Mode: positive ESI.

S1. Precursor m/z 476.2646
133.065 100 C9H9O+
297.134 19 C15H21O6+
279.123 10 C15H19O5+
89.060 6
129.054 4
69.034 3
116.905 3
364.174 3
456.934 3
343.064 3
133.085 3
Best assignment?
Best ion formula, uncertain: C26H38NO7+. (p = 0.52). Observed at 9.0 min.

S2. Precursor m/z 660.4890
89.060 100 C4H9O2+
133.086 63 C6H13O3+
459.281 30 C20H43O11+
177.112 13 C8H17O4+
283.176 12
371.227 8 C16H35O9+
415.257 8
87.044 7 C4H7O2+
267.938 7
327.203 6
265.167 5
239.149 5 C10H23O6+
What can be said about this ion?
Likely formula C32H66O12 ([M+NH4]+, ion C32H70NO12+). Class: Organooxygen compounds. (p = 0.85). Observed at 9.1 min.

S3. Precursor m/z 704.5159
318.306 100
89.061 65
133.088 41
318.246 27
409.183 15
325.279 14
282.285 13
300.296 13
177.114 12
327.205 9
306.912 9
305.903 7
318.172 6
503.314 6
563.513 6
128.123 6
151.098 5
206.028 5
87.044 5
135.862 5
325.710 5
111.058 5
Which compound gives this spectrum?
Best ion formula, uncertain: C34H74NO13+. The call may need more than this one scan. Observed at 9.1 min.

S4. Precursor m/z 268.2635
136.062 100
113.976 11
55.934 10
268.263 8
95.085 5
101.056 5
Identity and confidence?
Best ion formula, uncertain: C17H34NO+. Another ion of the same compound would help confirm this. Some main peaks are unassigned, so the spectrum may be mixed. Observed at 9.3 min.

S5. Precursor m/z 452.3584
89.060 100 C4H9O2+
239.151 99 C13H21NO3+•
133.087 61 C6H13O3+
197.192 17
177.113 10 C8H17O4+
195.123 7 C8H19O5+
179.181 7
311.262 6
158.104 6
249.854 5
151.098 5
155.072 5
109.102 4 C8H13+
286.854 4
Annotation?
Ion formula C23H50NO7+; adduct and structure open. A better scan would help confirm this. (p = 0.92). Observed at 9.4 min.

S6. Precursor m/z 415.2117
119.086 100 C9H11+
179.118 31
167.118 19
89.060 7
333.182 7
261.160 6
133.086 5
83.049 4 C5H7O+
171.978 2
229.195 2
233.085 2
155.924 2
101.892 2
Annotation?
Best ion formula, uncertain: C24H31O6+. (p = 0.59). Observed at 9.7 min.
Structure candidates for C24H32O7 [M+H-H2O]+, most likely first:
Schizandrin, COc1cc2c(c(OC)c1OC)-c1c(cc(OC)c(OC)c1OC)CC(C)(O)C(C)C2 (13%)
other (87%)

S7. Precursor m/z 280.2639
81.070 100 C6H9+
95.085 97 C7H11+
67.054 67 C5H7+
69.070 59 C5H9+
109.101 51 C8H13+
83.085 39 C6H11+
57.070 30 C4H9+
97.101 24 C7H13+
93.070 24 C7H9+
123.117 21 C9H15+
133.101 19 C10H13+
107.085 19 C8H11+
121.101 19 C9H13+
79.054 18 C6H7+
119.085 18 C9H11+
91.054 15 C7H7+
100.076 15 C5H10NO+
147.117 14 C11H15+
105.070 13 C8H9+
114.091 13 C6H12NO+
97.065 13 C6H9O+
245.227 12 C18H29+ (H2O + NH3 lost)
Identity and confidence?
Ion formula C18H34NO+; adduct and structure open. (p = 1.00). Observed at 9.8 min.

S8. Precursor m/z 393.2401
155.010 100 C3H8O5P+
98.984 37 H4O4P+
95.085 27 C7H11+
81.070 18 C6H9+
83.085 13 C6H11+
109.101 12 C8H13+
69.070 11 C5H9+
97.101 9 C7H13+
67.054 9 C5H7+
71.085 7 C5H11+
85.101 6 C6H13+
89.060 5 C4H9O2+
123.117 3
70.065 3
111.117 2
82.062 2
What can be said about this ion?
Ion formula C19H38O6P+; adduct and structure open. (p = 0.99). Observed at 9.9 min.

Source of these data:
Organism or sample type: Amycolatopsis japonicum
MS platform: Orbitrap ID-X
Study design: Spatial metabolomics of Amycolatopsis japonicum on agar plates interacting with different soil bacterial strains. The design compares a strain with a deletion of the EDDS biosynthesis gene with a strain of Sp44 as interaction partners, sampled at several positions on the plate.
Preparation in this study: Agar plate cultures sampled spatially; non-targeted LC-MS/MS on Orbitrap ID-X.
This injection: setting: agar plate
Title: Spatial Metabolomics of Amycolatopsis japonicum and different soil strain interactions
